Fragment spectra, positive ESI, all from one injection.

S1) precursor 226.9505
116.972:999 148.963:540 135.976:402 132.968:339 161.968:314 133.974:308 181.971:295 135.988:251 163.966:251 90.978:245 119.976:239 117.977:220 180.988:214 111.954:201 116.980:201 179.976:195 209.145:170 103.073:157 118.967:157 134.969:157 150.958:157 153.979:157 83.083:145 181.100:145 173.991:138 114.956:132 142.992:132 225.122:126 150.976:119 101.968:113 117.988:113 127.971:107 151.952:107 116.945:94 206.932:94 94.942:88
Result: Reads as inorganic or metal-containing ion. (p = 0.65). Observed at 14.7 min.

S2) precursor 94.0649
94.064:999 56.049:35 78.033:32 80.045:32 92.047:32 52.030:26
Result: Composition C6H8N+; not identified further. Observed at 15.3 min.

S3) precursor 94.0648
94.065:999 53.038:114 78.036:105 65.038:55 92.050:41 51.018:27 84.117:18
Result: Composition C6H8N+; not identified further. This scan alone may not settle the call. Observed at 14.5 min.

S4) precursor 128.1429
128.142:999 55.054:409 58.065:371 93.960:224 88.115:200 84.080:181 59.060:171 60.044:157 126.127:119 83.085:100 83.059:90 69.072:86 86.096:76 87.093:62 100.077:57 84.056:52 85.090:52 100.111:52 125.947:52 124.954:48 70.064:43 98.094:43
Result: Composition C8H18N+; not identified further. This scan alone may not settle the call. Observed at 15.5 min.

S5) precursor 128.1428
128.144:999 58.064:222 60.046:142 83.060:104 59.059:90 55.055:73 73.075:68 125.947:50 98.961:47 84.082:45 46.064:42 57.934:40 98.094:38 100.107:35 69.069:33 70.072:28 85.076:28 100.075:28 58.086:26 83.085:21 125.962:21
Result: Composition C8H18N+; not identified further. This scan alone may not settle the call. Observed at 14.5 min.

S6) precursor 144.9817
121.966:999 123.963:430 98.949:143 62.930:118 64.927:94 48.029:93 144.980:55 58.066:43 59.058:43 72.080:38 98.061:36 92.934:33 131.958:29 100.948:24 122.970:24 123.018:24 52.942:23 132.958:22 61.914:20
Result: Reads as inorganic or metal-containing ion. (p = 0.80). Observed at 15.9 min.

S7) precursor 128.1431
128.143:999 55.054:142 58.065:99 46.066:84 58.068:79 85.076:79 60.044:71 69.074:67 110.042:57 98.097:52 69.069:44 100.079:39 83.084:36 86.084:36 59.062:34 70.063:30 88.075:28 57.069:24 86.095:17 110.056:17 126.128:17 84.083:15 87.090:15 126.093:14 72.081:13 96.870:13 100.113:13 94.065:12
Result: Composition C8H18N+; not identified further. This scan alone may not settle the call. Observed at 15.9 min.

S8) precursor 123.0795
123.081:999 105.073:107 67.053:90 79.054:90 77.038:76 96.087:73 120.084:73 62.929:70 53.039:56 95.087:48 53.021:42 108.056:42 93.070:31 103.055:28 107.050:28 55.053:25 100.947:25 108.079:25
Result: Composition C8H11O+; not identified further. This scan alone may not settle the call. Observed at 15.6 min.

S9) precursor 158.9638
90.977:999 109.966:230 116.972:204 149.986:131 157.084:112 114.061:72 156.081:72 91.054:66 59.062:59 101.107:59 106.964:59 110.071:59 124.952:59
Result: Reads as inorganic or metal-containing ion. This scan alone may not settle the call. (p = 0.78). Observed at 15.9 min.

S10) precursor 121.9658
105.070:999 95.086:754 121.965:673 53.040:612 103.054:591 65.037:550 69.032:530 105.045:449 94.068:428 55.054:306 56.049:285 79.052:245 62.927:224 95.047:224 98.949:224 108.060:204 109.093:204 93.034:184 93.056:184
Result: Not annotated. Observed at 14.8 min.

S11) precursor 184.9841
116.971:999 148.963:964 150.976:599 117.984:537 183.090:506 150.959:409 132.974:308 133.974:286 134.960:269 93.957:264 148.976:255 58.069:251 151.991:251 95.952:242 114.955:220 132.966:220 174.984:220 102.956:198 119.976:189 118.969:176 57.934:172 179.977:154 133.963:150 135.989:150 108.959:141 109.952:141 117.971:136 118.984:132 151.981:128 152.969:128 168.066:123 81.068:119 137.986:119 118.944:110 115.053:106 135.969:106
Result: Reads as inorganic or metal-containing ion. (p = 0.65). Observed at 15.7 min.

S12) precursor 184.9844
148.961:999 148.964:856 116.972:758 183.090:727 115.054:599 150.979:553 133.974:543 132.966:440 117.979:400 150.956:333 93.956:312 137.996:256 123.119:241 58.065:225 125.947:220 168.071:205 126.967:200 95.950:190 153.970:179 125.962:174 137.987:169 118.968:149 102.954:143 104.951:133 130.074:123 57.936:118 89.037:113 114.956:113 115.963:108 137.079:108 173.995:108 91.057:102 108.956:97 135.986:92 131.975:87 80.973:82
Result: Reads as inorganic or metal-containing ion. (p = 0.65). Observed at 14.5 min.

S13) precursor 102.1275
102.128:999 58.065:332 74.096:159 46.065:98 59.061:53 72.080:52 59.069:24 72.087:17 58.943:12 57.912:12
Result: Likely Triethylamine, CCN(CC)CC (C6H15N, [M+H]+). Class: Organonitrogen compounds. (p = 0.82). Observed at 14.9 min.
Peak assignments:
  46.065 = C2H8N+ (loss of C4H8)
  58.065 = C3H8N+ (loss of C3H8)
  72.080 = C4H10N+ (loss of C2H6)
  74.096 = C4H12N+ (loss of C2H4)
  102.128 = C6H16N+ precursor
Candidates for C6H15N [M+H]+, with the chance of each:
  82% Triethylamine, CCN(CC)CC
  18% other

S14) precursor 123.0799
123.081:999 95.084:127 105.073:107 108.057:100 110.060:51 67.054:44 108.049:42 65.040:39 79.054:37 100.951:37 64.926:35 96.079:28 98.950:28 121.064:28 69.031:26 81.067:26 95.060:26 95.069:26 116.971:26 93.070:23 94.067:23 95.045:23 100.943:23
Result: Composition C8H11O+; not identified further. Observed at 14.6 min.

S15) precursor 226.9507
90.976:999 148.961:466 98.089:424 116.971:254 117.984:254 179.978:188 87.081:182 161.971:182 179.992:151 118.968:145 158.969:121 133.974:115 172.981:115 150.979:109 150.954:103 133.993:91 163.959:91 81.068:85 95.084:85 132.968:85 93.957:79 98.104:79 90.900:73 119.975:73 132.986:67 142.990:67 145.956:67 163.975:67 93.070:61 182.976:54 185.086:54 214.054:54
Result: Reads as inorganic or metal-containing ion. (p = 0.65). Observed at 15.8 min.

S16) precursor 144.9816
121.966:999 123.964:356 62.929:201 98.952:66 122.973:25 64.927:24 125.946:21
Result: Reads as inorganic or metal-containing ion. (p = 0.80). Observed at 15.1 min.

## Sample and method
MS platform: UHPLC-ESI-MS qTof
This injection: run type: blank
Title: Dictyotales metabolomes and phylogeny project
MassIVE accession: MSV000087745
